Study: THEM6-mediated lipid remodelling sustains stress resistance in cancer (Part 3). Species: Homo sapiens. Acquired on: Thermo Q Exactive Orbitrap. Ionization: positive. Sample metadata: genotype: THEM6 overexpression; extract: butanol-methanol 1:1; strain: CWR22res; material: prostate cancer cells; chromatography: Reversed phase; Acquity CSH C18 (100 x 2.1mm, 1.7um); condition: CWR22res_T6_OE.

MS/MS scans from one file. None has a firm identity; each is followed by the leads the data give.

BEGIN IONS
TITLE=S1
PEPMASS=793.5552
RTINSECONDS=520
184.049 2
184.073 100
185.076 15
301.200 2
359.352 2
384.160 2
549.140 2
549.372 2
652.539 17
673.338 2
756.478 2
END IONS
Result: Best ion formula, uncertain: C45H79NO8P+. What was isolated is the M+1 isotope of that ion. (p = 0.83)

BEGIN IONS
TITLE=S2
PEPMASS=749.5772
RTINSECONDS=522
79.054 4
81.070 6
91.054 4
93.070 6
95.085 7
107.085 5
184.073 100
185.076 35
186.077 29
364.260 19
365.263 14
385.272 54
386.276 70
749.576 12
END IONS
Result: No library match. No formula scored well.

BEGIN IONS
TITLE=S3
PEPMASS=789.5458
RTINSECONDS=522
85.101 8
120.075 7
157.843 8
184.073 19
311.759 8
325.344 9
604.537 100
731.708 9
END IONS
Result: Ion formula C42H79NO10P+; adduct and structure open. What was isolated is the M+1 isotope of that ion.

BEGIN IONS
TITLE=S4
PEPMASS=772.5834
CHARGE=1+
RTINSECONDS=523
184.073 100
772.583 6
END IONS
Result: C43H83NO8P+; most likely C43H82NO8P as [M+H]+. No structure assigned. Class: Glycerophospholipids. A better scan would help confirm this. (p = 0.81).
Peak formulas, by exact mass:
- 772.583: C43H83NO8P+ precursor
- 184.073: C5H15NO4P+

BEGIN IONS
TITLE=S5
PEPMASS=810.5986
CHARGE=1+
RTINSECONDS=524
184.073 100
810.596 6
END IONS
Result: C46H85NO8P+; most likely C46H84NO8P as [M+H]+. No structure assigned. Class: Glycerophospholipids. (p = 0.84).
Peak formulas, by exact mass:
- 810.596: C46H85NO8P+ precursor
- 184.073: C5H15NO4P+

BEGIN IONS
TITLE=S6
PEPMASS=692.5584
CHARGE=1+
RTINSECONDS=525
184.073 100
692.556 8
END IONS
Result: Probably PC O-30:0, C38H78NO7P, as [M+H]+. A better scan would help confirm this. (p = 0.75).
Peak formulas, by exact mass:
- 692.556: C38H79NO7P+ precursor
- 184.073: C5H15NO4P+

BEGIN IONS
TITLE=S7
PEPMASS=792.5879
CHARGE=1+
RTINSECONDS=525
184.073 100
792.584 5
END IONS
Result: C46H83NO7P+; most likely C46H82NO7P as [M+H]+. No structure assigned. (p = 0.89).
Peak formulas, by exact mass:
- 792.584: C46H83NO7P+ precursor
- 184.073: C5H15NO4P+

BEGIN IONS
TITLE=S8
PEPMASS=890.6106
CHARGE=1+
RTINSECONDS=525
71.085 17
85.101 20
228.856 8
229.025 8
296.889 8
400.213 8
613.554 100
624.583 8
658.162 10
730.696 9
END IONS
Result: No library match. No formula scored well.

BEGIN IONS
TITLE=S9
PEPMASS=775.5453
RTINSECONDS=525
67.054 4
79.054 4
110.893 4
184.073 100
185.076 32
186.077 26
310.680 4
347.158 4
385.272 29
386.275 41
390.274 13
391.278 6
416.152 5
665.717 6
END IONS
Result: Ion formula C45H77NO7P+; adduct and structure open. What was isolated is the M+1 isotope of that ion. (p = 0.92)

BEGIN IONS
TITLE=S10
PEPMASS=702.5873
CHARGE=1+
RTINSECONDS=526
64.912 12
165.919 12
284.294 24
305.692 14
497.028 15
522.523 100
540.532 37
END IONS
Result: Probably HexCer 34:0;O2, C40H79NO8, as [M+H]+. (p = 0.71).
Peak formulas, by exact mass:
- 540.532: C34H70NO3+
- 522.523: C34H68NO2+
- 284.294: C18H38NO+

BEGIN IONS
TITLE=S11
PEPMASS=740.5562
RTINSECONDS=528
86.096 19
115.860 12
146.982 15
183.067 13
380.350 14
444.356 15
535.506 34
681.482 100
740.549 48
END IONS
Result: C40H80NNaO7P+; most likely C40H80NO7P as [M+Na]+. No structure assigned. (p = 0.92).
Peak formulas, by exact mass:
- 740.549: C40H80NNaO7P+ precursor
- 681.482: C37H71NaO7P+
- 444.356: C23H52NNaO3P+
- 183.067: C12H9NO+•
- 146.982: C2H5NaO4P+
- 86.096: C5H12N+

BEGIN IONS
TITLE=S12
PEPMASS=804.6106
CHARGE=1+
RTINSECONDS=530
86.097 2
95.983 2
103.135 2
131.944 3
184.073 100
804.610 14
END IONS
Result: Tentatively the lipid PC O-36:2;O2 (C44H86NO9P, [M+H]+). (p = 0.67).
Peak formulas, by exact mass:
- 804.610: C44H87NO9P+ precursor
- 184.073: C5H15NO4P+

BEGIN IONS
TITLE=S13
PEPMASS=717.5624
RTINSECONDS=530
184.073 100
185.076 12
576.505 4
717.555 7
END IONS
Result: Probably PC O-32:2, C40H78NO7P, as [M+H]+. What was isolated is the M+1 isotope of that ion. (p = 0.87)

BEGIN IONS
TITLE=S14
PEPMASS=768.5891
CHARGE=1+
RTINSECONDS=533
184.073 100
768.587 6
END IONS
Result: C44H83NO7P+; most likely C44H82NO7P as [M+H]+. No structure assigned. (p = 0.83).
Peak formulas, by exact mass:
- 768.587: C44H83NO7P+ precursor
- 184.073: C5H15NO4P+

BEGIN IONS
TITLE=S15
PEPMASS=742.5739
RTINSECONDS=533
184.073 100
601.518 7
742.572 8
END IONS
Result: C42H81NO7P+; most likely C42H80NO7P as [M+H]+. No structure assigned. Class: Glycerophospholipids. (p = 0.87).
Peak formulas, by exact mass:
- 742.572: C42H81NO7P+ precursor
- 601.518: C39H69O4+
- 184.073: C5H15NO4P+

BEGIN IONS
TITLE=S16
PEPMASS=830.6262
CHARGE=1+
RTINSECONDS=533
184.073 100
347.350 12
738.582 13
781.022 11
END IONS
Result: Probably PC 38:2;O, C46H88NO9P, as [M+H]+. (p = 0.81).
Peak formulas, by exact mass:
- 184.073: C5H15NO4P+

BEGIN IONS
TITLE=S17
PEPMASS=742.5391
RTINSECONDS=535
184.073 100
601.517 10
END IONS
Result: Best ion formula, uncertain: C41H77NO8P+. (p = 0.51).
Peak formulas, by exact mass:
- 601.517: C39H69O4+
- 184.073: C5H15NO4P+

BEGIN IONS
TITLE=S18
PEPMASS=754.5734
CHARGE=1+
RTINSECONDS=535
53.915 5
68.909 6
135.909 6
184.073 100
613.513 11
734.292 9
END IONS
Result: Best ion formula, uncertain: C43H81NO7P+. (p = 0.80).
Peak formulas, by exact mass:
- 184.073: C5H15NO4P+

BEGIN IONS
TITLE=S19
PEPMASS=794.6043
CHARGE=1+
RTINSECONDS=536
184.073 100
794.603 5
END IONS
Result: C46H85NO7P+; most likely C46H84NO7P as [M+H]+. No structure assigned. (p = 0.72).
Peak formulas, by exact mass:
- 794.603: C46H85NO7P+ precursor
- 184.073: C5H15NO4P+

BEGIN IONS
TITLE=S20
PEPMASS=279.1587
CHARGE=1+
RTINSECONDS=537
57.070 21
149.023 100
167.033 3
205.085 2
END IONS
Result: [M+H]+ of C16H22O4; a weak lead is Dibutyl phthalate, CCCCOC(=O)c1ccccc1C(=O)OCCCC or something close to it. (p = 0.52).
Peak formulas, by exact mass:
- 149.023: C8H5O3+
- 57.070: C4H9+
Ranked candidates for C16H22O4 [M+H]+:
- Dibutyl phthalate, CCCCOC(=O)c1ccccc1C(=O)OCCCC (52%)
- Diisobutyl phthalate, CC(C)COC(=O)c1ccccc1C(=O)OCC(C)C (15%)
- something else (33%)

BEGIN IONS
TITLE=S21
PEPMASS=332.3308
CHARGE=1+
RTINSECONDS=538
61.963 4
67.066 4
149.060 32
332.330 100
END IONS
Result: Best ion formula, uncertain: C23H42N+.

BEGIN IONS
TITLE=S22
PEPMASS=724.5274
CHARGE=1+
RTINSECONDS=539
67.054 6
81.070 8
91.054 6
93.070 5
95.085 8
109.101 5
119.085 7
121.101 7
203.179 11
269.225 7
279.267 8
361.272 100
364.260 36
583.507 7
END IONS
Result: Tentatively the lipid PE O-36:5 (C41H74NO7P, [M+H]+). (p = 0.54).
Peak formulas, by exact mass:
- 583.507: C39H67O3+
- 364.260: C18H39NO4P+
- 361.272: C23H37O3+
- 279.267: C19H35O+
- 269.225: C20H29+
- 203.179: C15H23+
- 121.101: C9H13+
- 119.085: C9H11+
- 109.101: C8H13+
- 95.085: C7H11+
- 93.070: C7H9+
- 91.054: C7H7+
- 81.070: C6H9+
- 67.054: C5H7+

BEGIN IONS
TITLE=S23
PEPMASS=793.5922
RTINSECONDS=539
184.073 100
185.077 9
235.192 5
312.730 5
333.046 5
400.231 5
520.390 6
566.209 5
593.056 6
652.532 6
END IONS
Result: Probably PC O-38:6, C46H82NO7P, as [M+H]+. What was isolated is the M+1 isotope of that ion. (p = 0.72)

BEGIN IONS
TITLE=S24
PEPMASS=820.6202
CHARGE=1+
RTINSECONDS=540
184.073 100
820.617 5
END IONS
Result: C48H87NO7P+; most likely C48H86NO7P as [M+H]+. No structure assigned. Class: Glycerophospholipids. (p = 0.83).
Peak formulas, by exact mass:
- 820.617: C48H87NO7P+ precursor
- 184.073: C5H15NO4P+

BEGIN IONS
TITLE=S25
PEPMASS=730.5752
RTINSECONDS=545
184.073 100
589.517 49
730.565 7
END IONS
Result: C41H81NO7P+; most likely C41H80NO7P as [M+H]+. No structure assigned. (p = 0.88).
Peak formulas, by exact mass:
- 730.565: C41H81NO7P+ precursor
- 589.517: C38H69O4+
- 184.073: C5H15NO4P+

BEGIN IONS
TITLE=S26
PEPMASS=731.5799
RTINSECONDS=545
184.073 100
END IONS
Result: Best ion formula, uncertain: C41H81NO7P+.

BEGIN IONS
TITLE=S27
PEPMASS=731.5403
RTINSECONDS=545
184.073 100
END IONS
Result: Best ion formula, uncertain: C40H77NO8P+.

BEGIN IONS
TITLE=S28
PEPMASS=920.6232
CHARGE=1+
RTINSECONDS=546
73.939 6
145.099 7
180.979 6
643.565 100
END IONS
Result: Probably PI 39:3, C48H87O13P, as [M+NH4]+. (p = 0.81).
Peak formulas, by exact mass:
- 643.565: C42H75O4+

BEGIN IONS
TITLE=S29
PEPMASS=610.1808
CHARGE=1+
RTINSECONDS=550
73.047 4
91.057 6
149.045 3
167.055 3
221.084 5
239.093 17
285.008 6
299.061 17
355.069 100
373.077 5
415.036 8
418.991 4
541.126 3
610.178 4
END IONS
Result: Reads as siloxane background ion. (p = 0.95)
